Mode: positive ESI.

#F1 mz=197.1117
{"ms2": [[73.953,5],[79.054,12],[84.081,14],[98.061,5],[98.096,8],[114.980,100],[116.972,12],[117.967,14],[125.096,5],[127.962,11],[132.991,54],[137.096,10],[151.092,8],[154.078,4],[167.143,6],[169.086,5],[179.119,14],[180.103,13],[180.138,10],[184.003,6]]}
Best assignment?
Fragments with one fitting formula: 98.096 C6H12N+, 84.081 C5H10N+, 79.054 C6H7+.

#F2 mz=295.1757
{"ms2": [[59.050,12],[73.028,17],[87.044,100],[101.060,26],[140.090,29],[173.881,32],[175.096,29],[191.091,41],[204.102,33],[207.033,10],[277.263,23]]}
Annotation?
Best ion formula, uncertain: C13H27O7+.
Fragment ions: 59.050 C3H7O+; 73.028 C3H5O2+; 87.044 C4H7O2+; 101.060 C5H9O2+; 175.096 C8H15O4+; 191.091 C8H15O5+
Chance of each structure for C13H26O7 [M+H]+: COCCOCCOCCOCCOCCOC(C)=O 0.12; other 0.88

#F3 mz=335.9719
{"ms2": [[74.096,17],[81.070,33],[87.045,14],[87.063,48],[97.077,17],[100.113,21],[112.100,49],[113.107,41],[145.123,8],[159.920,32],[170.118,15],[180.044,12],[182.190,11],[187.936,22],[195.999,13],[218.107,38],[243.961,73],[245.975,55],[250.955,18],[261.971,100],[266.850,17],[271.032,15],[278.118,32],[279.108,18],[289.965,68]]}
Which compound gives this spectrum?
Precursor loses CH2O2 to 289.965, C2H2O3 to 261.971. Fragments with one fitting formula: 113.107 C6H13N2+, 97.077 C5H9N2+, 87.045 C4H7O2+, 81.070 C6H9+, 74.096 C4H12N+.

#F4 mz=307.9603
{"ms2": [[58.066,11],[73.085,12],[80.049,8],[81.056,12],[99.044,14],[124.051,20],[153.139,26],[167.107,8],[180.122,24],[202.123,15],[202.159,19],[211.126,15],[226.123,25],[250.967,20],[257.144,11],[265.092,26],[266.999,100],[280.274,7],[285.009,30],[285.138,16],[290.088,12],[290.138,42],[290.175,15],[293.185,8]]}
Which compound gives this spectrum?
Fragments with one fitting formula: 99.044 C5H7O2+, 80.049 C5H6N+, 58.066 C3H8N+.

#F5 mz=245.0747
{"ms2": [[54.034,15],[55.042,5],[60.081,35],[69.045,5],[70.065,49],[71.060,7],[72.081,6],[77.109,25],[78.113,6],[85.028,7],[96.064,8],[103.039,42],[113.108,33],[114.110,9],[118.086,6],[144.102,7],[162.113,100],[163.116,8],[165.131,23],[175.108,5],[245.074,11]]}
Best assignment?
Fragments with one fitting formula: 118.086 C5H12NO2+, 103.039 C4H7O3+, 85.028 C4H5O2+, 72.081 C4H10N+, 71.060 C3H7N2+, 69.045 C3H5N2+, 60.081 C3H10N+, 54.034 C3H4N+.

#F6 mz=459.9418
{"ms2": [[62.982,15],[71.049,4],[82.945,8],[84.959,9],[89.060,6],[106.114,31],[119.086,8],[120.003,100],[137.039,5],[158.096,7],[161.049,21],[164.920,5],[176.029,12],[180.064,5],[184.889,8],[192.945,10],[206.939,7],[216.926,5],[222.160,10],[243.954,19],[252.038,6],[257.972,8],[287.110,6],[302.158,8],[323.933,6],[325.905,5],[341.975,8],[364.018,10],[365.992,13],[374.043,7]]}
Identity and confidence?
Fragments with one fitting formula: 158.096 C11H12N+, 119.086 C9H11+, 89.060 C4H9O2+.

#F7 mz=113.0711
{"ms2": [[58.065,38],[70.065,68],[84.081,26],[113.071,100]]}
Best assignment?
Ion C5H9N2O+, likely [M+H]+ of C5H8N2O; structure open.
Fragment ions: 58.065 C3H8N+; 70.065 C4H8N+; 113.071 precursor

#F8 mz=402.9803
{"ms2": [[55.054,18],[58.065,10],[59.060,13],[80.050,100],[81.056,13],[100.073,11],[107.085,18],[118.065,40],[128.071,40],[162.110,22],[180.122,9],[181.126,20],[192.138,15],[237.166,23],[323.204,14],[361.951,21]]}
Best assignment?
Fragments with one fitting formula: 128.071 C6H10NO2+, 118.065 C8H8N+, 107.085 C8H11+, 80.050 C5H6N+, 59.060 C2H7N2+, 58.065 C3H8N+, 55.054 C4H7+.

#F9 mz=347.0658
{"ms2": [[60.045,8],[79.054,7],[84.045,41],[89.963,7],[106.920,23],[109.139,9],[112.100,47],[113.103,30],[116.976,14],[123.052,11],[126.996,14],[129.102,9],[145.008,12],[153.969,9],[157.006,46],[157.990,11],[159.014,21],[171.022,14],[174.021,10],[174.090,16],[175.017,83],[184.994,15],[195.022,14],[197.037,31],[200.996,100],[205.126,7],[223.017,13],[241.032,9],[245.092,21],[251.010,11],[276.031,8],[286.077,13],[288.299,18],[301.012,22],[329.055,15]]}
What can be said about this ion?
Precursor loses H2O to 329.055. Fragments with one fitting formula: 129.102 C6H13N2O+, 84.045 C4H6NO+, 79.054 C6H7+, 60.045 C2H6NO+. Possible markers: 84.045 (glutamate or glutamine fragment).

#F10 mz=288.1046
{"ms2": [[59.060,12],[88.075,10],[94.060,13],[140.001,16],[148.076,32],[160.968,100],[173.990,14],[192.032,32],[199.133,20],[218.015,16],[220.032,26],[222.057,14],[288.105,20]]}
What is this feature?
Fragments with one fitting formula: 88.075 C4H10NO+, 59.060 C2H7N2+.

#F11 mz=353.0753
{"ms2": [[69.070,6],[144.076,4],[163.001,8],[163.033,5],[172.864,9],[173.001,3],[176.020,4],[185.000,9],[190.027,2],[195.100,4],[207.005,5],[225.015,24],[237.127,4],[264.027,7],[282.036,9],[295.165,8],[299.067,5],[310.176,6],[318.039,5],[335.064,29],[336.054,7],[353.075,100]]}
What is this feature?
Ranked ion formulas (unconfirmed): C16H14N2NaO6+ (56% of fragment height). Precursor loses H2O to 335.064. Fragments with one fitting formula: 144.076 C5H10N3O2+, 69.070 C5H9+.

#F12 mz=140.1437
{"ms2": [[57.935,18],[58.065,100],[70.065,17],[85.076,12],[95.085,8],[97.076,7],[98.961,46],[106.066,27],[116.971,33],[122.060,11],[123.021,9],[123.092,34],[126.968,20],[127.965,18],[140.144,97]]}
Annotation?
The ion is C9H18N+.

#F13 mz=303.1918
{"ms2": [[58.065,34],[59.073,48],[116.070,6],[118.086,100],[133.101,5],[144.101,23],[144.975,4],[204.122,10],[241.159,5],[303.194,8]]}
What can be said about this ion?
Ranked ion formulas (unconfirmed): C14H27N2O5+ (78% of fragment height). The first would be C14H26N2O5 as [M+H]+. Under C14H27N2O5+: main product ions: 204.122 C9H18NO4+, 144.101 C7H14NO2+, 133.101 C10H13+, 118.086 C5H12NO2+, 116.070 C5H10NO2+, 58.065 C3H8N+.

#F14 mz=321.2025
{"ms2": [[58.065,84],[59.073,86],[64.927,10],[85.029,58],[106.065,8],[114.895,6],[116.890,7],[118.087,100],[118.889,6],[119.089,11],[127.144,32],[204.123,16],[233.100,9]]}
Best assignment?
Ranked ion formulas (unconfirmed): C14H29N2O6+ (65% of fragment height). The first would be C14H28N2O6 as [M+H]+. Under C14H29N2O6+: fragment formulas: 204.123 C9H18NO4+, 118.087 C5H12NO2+, 106.065 C7H8N+, 85.029 C4H5O2+, 58.065 C3H8N+.

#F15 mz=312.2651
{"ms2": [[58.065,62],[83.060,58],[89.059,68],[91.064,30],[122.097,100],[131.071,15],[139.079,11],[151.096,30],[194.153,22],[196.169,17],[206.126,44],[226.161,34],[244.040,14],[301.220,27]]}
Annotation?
Ranked ion formulas (unconfirmed): C17H34N3O2+ (46% of fragment height). Fragments with one fitting formula: 122.097 C8H12N+, 89.059 C4H9O2+, 83.060 C4H7N2+, 58.065 C3H8N+. Possible markers: 89.059 (polyethylene glycol unit).

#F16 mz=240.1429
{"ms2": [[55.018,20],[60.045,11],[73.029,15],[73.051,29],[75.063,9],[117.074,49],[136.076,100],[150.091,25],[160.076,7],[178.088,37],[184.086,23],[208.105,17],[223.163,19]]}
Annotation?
Fragments with one fitting formula: 136.076 C8H10NO+, 60.045 C2H6NO+, 55.018 C3H3O+. Possible markers: 136.076 (tyrosine immonium).
